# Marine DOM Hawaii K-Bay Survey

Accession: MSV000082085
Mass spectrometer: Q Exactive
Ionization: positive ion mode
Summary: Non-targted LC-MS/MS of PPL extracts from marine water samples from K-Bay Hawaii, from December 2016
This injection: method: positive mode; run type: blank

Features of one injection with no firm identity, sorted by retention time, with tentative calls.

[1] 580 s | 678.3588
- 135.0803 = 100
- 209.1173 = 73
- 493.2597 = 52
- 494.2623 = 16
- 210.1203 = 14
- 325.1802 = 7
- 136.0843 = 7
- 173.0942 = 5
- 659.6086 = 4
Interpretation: [M+NH4]+ of C39H48O9; best candidate, uncertain: CC(C)(c1ccc(OCC(O)CO)cc1)c1ccc(OCC(O)COc2ccc(C(C)(C)c3ccc(OCC(O)CO)cc3)cc2)cc1. Class: Benzene and substituted derivatives.
Possible structures for C39H48O9 [M+NH4]+ (probability): CC(C)(c1ccc(OCC(O)CO)cc1)c1ccc(OCC(O)COc2ccc(C(C)(C)c3ccc(OCC(O)CO)cc3)cc2)cc1: 0.56; COC(O)COc1ccc(C(C)(C)c2ccc(OCC(O)COc3ccc(C(C)(C)c4ccc(OCC(O)OC)cc4)cc3)cc2)cc1: 0.09; not listed: 0.35

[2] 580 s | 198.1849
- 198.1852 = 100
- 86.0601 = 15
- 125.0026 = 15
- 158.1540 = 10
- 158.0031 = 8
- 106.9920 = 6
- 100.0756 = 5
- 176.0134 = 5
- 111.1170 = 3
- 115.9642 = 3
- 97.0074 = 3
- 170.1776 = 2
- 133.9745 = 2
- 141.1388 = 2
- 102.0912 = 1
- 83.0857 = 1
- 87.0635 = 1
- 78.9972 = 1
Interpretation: Ion formula C12H24NO+; adduct and structure open. A better scan would help confirm this.

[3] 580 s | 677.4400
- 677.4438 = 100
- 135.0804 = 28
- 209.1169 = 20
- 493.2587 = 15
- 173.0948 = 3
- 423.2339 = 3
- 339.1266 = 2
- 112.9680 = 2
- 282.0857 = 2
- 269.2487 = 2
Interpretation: Likely formula C33H66O12 ([M+Na]+, ion C33H66NaO12+). This ion alone may not settle the call.
